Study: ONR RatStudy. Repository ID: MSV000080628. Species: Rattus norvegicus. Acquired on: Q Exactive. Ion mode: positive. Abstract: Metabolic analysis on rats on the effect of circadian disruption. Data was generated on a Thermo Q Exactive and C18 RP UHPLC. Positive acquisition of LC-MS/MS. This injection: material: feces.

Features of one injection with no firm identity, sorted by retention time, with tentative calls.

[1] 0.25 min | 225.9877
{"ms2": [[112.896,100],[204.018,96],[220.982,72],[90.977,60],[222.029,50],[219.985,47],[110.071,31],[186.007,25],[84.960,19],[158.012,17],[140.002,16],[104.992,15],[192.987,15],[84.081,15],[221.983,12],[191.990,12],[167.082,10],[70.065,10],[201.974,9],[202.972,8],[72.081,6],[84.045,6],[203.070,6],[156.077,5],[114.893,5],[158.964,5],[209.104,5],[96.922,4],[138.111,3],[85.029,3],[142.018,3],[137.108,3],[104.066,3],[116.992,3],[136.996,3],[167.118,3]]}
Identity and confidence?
Not annotated.

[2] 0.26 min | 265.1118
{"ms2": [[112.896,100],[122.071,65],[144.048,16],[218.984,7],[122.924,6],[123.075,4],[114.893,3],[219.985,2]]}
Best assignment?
Composition C12H17N4OS+; not identified further. A better scan would help confirm this. Some main peaks are unassigned, so the spectrum may be mixed.

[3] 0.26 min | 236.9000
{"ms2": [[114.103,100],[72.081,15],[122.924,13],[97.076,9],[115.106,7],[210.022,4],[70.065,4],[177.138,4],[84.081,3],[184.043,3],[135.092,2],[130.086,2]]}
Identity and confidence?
Unknown.

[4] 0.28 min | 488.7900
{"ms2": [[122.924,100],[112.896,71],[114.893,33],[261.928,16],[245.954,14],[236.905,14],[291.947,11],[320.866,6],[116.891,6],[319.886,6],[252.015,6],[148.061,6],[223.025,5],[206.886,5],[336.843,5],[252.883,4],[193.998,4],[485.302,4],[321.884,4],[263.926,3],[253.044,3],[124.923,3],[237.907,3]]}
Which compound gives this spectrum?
Reads as inorganic or metal-containing ion.

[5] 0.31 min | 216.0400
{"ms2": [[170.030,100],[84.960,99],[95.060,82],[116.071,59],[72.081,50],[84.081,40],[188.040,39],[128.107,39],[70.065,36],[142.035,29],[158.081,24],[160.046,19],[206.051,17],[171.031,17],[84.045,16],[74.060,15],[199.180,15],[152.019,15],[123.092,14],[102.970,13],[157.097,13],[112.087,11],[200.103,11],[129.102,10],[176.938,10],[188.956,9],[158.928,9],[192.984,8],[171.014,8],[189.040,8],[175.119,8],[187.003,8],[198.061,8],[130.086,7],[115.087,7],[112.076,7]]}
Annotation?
Low-mass fragments fit 84.045 C4H6NO+. Possible markers: 84.045 (glutamate or glutamine fragment).

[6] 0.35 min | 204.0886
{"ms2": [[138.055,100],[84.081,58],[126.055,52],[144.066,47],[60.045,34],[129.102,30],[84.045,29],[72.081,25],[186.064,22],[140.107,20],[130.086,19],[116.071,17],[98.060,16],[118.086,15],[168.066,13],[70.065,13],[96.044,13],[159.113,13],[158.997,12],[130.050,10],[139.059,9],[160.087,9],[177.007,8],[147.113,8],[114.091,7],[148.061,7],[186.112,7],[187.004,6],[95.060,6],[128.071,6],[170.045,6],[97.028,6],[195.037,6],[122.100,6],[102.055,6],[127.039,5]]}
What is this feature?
Low-mass fragments fit 144.066 C6H10NO3+, 138.055 C7H8NO2+, 130.086 C6H12NO2+, 130.050 C5H8NO3+, 128.071 C6H10NO2+, 118.086 C5H12NO2+, 116.071 C5H10NO2+, 114.091 C6H12NO+, 102.055 C4H8NO2+, 98.060 C5H8NO+, 97.028 C5H5O2+, 96.044 C5H6NO+, 95.060 C5H7N2+, 84.081 C5H10N+, 84.045 C4H6NO+, 72.081 C4H10N+, 70.065 C4H8N+, 60.045 C2H6NO+. Possible markers: 84.081 (lysine or pipecolate immonium), 84.045 (glutamate or glutamine fragment).

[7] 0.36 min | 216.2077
{"ms2": [[116.071,100],[95.060,40,"C5H7N2+"],[74.060,34,"C3H8NO+"],[70.065,18,"C4H8N+"],[158.081,18],[72.081,16,"C4H10N+"],[84.081,14,"C5H10N+"],[128.107,13,"C7H14NO+"],[216.207,11,"C11H26N3O+ precursor"],[128.082,7],[123.092,7],[129.102,7,"C6H13N2O+"],[174.991,7],[112.076,6,"C6H10NO+"],[199.108,6],[199.180,6,"C11H23N2O+"],[100.076,4,"C5H10NO+"],[156.040,4],[84.045,4,"C4H6NO+"],[193.002,4],[86.097,4],[130.086,4],[56.050,4],[60.056,3],[157.097,3],[155.070,3],[200.103,3],[114.055,3],[111.044,3],[84.960,3],[173.081,3],[175.119,3],[181.061,2],[136.099,2],[189.024,2],[145.134,2]]}
Identity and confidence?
Ion C11H26N3O+, likely [M+H]+ of C11H25N3O; structure open.

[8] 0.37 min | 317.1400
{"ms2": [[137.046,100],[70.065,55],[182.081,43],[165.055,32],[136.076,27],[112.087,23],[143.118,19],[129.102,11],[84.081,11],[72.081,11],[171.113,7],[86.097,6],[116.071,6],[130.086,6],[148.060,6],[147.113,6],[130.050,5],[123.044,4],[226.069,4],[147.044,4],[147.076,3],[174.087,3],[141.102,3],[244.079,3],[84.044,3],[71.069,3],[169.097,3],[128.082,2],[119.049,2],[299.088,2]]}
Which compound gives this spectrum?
Low-mass fragments fit 136.076 C8H10NO+, 116.071 C5H10NO2+, 86.097 C5H12N+, 84.081 C5H10N+, 72.081 C4H10N+, 70.065 C4H8N+. Possible markers: 136.076 (tyrosine immonium), 70.065 (proline immonium).

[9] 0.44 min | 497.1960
{"ms2": [[138.055,100,"C7H8NO2+"],[204.087,57,"C8H14NO5+"],[126.055,49,"C6H8NO2+"],[168.066,32,"C8H10NO3+"],[186.076,24,"C8H12NO4+"],[159.028,17],[144.066,15,"C6H10NO3+"],[137.046,14],[276.107,13,"C11H18NO7+"],[86.096,11,"C5H12N+"],[84.045,9,"C4H6NO+"],[316.102,9,"C13H18NO8+"],[139.058,7],[275.075,6],[179.034,5,"C9H7O4+"],[132.102,5,"C6H14NO2+"],[98.060,5,"C5H8NO+"],[153.040,5],[205.090,5],[169.069,4],[222.097,3],[96.044,2],[84.081,2],[60.045,2],[72.081,2]]}
What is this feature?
[M+H]+ of C19H32N2O13; probably (NAG)(NAM)-None, CC(=O)NC1C(OC2C(CO)OC(O)C(NC(C)=O)C2OC(C)C(=O)O)OC(CO)C(O)C1O or a near isomer. Likely class: Organooxygen compounds.
Ranked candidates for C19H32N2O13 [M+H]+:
  23% (NAG)(NAM)-None, CC(=O)NC1C(OC2C(CO)OC(O)C(NC(C)=O)C2OC(C)C(=O)O)OC(CO)C(O)C1O
  15% beta-MurNAc-(1->4)-GlcpNAc, CC(=O)NC1C(O)OC(CO)C(OC2OC(CO)C(O)C(OC(C)C(=O)O)C2NC(C)=O)C1O
  62% other

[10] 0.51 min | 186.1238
{"ms2": [[186.124,100,"C8H16N3O2+ precursor"],[86.096,79,"C5H12N+"],[84.081,34,"C5H10N+"],[154.097,32,"C7H12N3O+"],[112.039,26,"C5H6NO2+"],[129.102,23,"C6H13N2O+"],[147.113,19,"C6H15N2O2+"],[130.086,17,"C6H12NO2+"],[126.091,17,"C7H12NO+"],[84.044,14,"C4H6NO+"],[70.065,14,"C4H8N+"],[139.123,12],[144.066,12],[163.940,12],[112.076,11,"C6H10NO+"],[140.070,11,"C7H10NO2+"],[69.070,11,"C5H9+"],[55.935,11],[84.960,10],[125.071,9,"C6H9N2O+"],[98.060,9,"C5H8NO+"],[116.071,9,"C5H10NO2+"],[113.964,8],[90.948,7],[67.055,7,"C5H7+"],[72.081,7,"C4H10N+"],[139.075,7],[97.065,7,"C6H9O+"],[123.946,7],[123.042,7],[181.951,7],[105.935,6],[128.951,6],[141.055,6],[168.066,6],[167.082,5]]}
Identity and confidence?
Tentative composition C8H16N3O2+.

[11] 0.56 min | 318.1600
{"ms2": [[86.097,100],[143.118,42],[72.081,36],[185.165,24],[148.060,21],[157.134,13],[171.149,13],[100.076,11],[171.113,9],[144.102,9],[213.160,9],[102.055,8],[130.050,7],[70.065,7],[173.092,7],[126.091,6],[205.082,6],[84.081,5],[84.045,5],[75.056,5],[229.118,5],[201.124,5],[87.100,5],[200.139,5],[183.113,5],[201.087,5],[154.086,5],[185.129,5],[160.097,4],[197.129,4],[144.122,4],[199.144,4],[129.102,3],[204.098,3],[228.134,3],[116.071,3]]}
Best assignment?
Low-mass fragments fit 173.092 C7H13N2O3+, 157.134 C8H17N2O+, 126.091 C7H12NO+, 102.055 C4H8NO2+, 86.097 C5H12N+, 84.081 C5H10N+, 84.045 C4H6NO+, 75.056 C2H7N2O+, 72.081 C4H10N+, 70.065 C4H8N+. Possible markers: 86.097 (leucine or isoleucine immonium).

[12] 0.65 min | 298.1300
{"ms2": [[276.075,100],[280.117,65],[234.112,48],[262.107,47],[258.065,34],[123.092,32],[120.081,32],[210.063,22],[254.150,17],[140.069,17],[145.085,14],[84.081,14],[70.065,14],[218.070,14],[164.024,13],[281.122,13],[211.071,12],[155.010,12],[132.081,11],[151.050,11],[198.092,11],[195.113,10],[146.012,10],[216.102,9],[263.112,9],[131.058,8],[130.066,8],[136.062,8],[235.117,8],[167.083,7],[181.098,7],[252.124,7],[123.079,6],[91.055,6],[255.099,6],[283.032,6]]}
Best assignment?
Low-mass fragments fit 132.081 C9H10N+, 130.066 C9H8N+, 123.092 C7H11N2+, 120.081 C8H10N+, 91.055 C7H7+, 84.081 C5H10N+, 70.065 C4H8N+. Possible markers: 120.081 (phenylalanine immonium).

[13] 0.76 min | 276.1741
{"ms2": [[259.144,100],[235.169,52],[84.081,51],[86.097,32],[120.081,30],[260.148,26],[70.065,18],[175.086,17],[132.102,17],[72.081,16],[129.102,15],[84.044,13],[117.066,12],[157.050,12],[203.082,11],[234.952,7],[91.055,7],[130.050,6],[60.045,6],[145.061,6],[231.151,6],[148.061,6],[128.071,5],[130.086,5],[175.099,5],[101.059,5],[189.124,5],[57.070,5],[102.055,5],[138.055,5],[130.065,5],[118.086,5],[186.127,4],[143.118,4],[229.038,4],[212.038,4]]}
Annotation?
Low-mass fragments fit 128.071 C6H10NO2+, 120.081 C8H10N+, 91.055 C7H7+, 86.097 C5H12N+, 84.081 C5H10N+, 84.044 C4H6NO+, 72.081 C4H10N+, 70.065 C4H8N+, 60.045 C2H6NO+. Possible markers: 120.081 (phenylalanine immonium), 86.097 (leucine or isoleucine immonium), 84.081 (lysine or pipecolate immonium).

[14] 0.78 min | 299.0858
{"ms2": [[299.086,100,"C12H15N2O7+ precursor"],[210.063,84,"C9H10N2O4+•"],[70.065,80,"C4H8N+"],[211.071,50,"C9H11N2O4+"],[183.149,34],[151.050,32,"C7H7N2O2+"],[84.081,30,"C5H10N+"],[167.081,29,"C8H11N2O2+"],[255.097,27,"C11H15N2O5+"],[187.108,23],[99.055,22,"C4H7N2O+"],[253.082,20,"C11H13N2O5+"],[130.086,17,"C6H12NO2+"],[72.081,16,"C4H10N+"],[129.102,15],[280.117,15],[86.097,14],[237.088,12,"C11H13N2O4+"],[211.145,12],[172.097,12],[140.070,6,"C7H10NO2+"],[234.113,6],[165.066,6,"C8H9N2O2+"],[116.070,6,"C5H10NO2+"],[193.099,6],[210.042,6],[136.061,6,"C4H10NO4+"],[212.075,6],[110.061,5,"C6H8NO+"],[124.095,5],[153.041,5],[295.095,5],[181.060,5,"C8H9N2O3+"],[152.056,4],[184.060,4,"C8H10NO4+"],[281.076,4,"C12H13N2O6+"]]}
Identity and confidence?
Ion C12H15N2O7+, likely [M+H]+ of C12H14N2O7; structure open.
Ranked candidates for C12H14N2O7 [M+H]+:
  22% O=C(O)C1=NC(C(=O)O)CC(C=CNC(CO)C(=O)O)=C1 (in silico)
  78% other

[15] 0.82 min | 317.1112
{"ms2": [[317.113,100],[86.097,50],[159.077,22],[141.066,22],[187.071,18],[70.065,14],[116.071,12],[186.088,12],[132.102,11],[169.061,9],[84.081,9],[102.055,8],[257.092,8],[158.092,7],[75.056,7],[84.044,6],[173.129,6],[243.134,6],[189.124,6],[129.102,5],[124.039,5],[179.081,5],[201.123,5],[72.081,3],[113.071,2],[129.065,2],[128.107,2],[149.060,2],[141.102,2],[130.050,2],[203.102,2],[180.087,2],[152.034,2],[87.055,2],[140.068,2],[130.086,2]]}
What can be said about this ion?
Low-mass fragments fit 169.061 C7H9N2O3+, 159.077 C6H11N2O3+, 158.092 C6H12N3O2+, 141.066 C6H9N2O2+, 132.102 C6H14NO2+, 124.039 C6H6NO2+, 116.071 C5H10NO2+, 102.055 C4H8NO2+, 86.097 C5H12N+, 84.081 C5H10N+, 84.044 C4H6NO+, 75.056 C2H7N2O+, 72.081 C4H10N+, 70.065 C4H8N+. Possible markers: 86.097 (leucine or isoleucine immonium), 84.081 (lysine or pipecolate immonium), 70.065 (proline immonium).

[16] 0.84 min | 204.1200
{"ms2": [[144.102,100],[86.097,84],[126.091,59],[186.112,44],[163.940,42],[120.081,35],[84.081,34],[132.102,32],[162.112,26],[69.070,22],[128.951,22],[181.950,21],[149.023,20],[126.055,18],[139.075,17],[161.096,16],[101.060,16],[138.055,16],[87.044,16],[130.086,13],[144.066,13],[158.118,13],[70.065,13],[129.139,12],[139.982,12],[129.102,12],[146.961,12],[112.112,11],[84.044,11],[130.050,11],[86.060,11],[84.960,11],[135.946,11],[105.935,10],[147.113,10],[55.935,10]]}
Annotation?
Low-mass fragments fit 147.113 C6H15N2O2+, 144.066 C6H10NO3+, 132.102 C6H14NO2+, 130.086 C6H12NO2+, 130.050 C5H8NO3+.
